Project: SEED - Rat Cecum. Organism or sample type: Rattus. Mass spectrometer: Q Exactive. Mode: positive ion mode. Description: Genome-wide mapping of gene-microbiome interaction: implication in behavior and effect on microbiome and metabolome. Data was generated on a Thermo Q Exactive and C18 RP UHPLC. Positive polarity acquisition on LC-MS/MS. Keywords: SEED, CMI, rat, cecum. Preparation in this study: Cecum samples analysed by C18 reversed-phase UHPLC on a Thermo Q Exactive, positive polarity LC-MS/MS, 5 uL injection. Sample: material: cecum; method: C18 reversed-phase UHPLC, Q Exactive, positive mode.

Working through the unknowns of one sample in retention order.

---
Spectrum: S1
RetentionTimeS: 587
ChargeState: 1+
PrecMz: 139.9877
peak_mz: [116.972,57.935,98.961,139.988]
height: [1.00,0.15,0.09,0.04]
Likely inorganic or metal-containing ion. (p = 0.80)

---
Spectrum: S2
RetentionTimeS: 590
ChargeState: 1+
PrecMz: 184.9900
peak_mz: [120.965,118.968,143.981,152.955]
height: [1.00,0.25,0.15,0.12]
Likely inorganic or metal-containing ion. (p = 0.80)

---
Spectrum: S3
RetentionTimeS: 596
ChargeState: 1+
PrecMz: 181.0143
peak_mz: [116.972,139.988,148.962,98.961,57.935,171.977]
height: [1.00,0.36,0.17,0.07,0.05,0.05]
Likely inorganic or metal-containing ion. (p = 0.80)

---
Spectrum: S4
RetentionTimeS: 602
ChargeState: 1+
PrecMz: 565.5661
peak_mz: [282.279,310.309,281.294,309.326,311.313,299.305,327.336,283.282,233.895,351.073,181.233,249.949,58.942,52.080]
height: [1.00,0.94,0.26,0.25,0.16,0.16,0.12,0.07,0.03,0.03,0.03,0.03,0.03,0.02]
Likely N-[2-(hexadecanoylamino)ethyl]octadecanamide, CCCCCCCCCCCCCCCCCC(=O)NCCNC(=O)CCCCCCCCCCCCCCC or a close isomer (C36H72N2O2, [M+H]+). Likely class: Fatty Acyls. (p = 0.73).
Annotated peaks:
- 281.294 C18H37N2+
- 282.279 C18H36NO+
- 299.305 C18H39N2O+
- 309.326 C20H41N2+
- 310.309 C20H40NO+
- 327.336 C20H43N2O+
Structure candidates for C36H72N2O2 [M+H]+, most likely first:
- N-[2-(hexadecanoylamino)ethyl]octadecanamide, CCCCCCCCCCCCCCCCCC(=O)NCCNC(=O)CCCCCCCCCCCCCCC (0.73)
- something else (0.27)

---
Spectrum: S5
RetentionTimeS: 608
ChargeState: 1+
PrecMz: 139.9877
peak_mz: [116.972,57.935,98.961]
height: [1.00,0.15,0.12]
Likely inorganic or metal-containing ion. (p = 0.80)

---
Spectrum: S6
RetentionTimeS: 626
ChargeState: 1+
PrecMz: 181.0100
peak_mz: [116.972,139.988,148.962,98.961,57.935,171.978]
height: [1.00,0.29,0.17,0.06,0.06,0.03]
Likely inorganic or metal-containing ion. (p = 0.80)

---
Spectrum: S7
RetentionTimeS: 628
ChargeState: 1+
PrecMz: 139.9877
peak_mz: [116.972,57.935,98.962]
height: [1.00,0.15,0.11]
Likely inorganic or metal-containing ion. (p = 0.80)

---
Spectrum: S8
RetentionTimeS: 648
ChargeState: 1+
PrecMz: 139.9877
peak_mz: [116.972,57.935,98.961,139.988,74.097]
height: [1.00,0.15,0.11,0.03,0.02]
Likely inorganic or metal-containing ion. This scan alone may not settle the call. (p = 0.78)

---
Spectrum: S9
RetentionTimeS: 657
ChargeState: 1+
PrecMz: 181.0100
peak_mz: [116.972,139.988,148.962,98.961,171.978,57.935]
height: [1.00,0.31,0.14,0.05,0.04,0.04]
Likely inorganic or metal-containing ion. (p = 0.80)

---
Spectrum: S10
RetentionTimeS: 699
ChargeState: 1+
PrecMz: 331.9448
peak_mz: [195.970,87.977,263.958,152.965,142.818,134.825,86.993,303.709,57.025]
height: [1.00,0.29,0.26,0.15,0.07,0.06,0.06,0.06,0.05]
Likely inorganic or metal-containing ion. (p = 0.80)

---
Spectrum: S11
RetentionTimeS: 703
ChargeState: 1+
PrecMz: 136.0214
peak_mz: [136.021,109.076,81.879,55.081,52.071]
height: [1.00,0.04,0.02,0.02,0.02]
Best ion formula, uncertain: C7H6NS+.

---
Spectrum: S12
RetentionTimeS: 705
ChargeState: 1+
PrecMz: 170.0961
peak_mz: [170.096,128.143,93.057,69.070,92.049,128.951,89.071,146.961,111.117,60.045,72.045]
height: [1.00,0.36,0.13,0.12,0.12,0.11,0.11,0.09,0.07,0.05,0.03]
Ion formula C12H12N+; adduct and structure open.

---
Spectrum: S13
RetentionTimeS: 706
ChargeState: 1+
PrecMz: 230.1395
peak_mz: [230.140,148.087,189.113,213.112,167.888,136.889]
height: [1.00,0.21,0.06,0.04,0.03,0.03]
Likely formula C12H15N5 ([M+H]+, ion C12H16N5+). (p = 0.90).
Annotated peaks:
- 148.087 C8H10N3+ (loss of C4H6N2)
- 189.113 C10H13N4+ (loss of C2H3N)
- 230.140 C12H16N5+ (precursor)

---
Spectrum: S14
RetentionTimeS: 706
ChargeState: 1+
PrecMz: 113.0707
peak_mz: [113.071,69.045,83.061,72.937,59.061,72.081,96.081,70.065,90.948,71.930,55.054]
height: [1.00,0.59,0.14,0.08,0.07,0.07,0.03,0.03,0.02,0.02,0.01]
Likely formula C5H8N2O ([M+H]+, ion C5H9N2O+). (p = 0.89).
Annotated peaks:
- 59.061 C2H7N2+ (loss of C3H2O)
- 69.045 C3H5N2+ (loss of C2H4O)
- 70.065 C4H8N+ (loss of HNCO)
- 83.061 C4H7N2+ (loss of CH2O)
- 113.071 C5H9N2O+ (precursor)
Structure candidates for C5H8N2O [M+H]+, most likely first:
- OCCn1ccnc1 (0.18)
- something else (0.82)

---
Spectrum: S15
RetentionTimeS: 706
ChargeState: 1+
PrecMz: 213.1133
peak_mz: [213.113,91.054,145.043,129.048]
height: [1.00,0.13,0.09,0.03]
Likely formula C12H12N4 ([M+H]+, ion C12H13N4+). This scan alone may not settle the call. (p = 0.78).
Annotated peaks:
- 91.054 C7H7+
- 213.113 C12H13N4+ (precursor)

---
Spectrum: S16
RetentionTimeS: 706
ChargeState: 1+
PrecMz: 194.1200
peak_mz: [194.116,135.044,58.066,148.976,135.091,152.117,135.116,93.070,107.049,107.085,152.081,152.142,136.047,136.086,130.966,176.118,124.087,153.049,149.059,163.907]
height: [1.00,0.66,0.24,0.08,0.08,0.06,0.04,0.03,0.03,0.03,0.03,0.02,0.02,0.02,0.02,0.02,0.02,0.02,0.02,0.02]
Likely formula C11H15NO2 ([M+H]+, ion C11H16NO2+). (p = 0.86).
Annotated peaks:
- 58.066 C3H8N+
- 93.070 C7H9+
- 107.049 C7H7O+ (loss of C4H9NO)
- 107.085 C8H11+ (loss of C3H5NO2)
- 135.044 C8H7O2+ (loss of C3H9N)
- 135.116 C10H15+ (loss of CHNO2)
- 194.116 C11H16NO2+ (precursor)

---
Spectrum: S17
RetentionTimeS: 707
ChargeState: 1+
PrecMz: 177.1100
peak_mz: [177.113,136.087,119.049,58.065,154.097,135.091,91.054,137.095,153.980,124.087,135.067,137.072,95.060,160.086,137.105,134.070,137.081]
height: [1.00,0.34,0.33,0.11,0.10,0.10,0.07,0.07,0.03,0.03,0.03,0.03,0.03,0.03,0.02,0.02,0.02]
By mass alone: 95.060 C5H7N2+, 58.065 C3H8N+. No formula scored well. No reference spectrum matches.

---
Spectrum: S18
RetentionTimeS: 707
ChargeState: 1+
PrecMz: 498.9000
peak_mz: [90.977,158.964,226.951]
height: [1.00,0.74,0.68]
Likely salt cluster ion: C7H3O10F6Na6+. (p = 0.96)

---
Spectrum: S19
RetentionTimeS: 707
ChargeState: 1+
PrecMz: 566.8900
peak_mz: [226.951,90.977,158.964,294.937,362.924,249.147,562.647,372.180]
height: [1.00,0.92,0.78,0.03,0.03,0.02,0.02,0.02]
Likely inorganic or metal-containing ion. (p = 0.80)
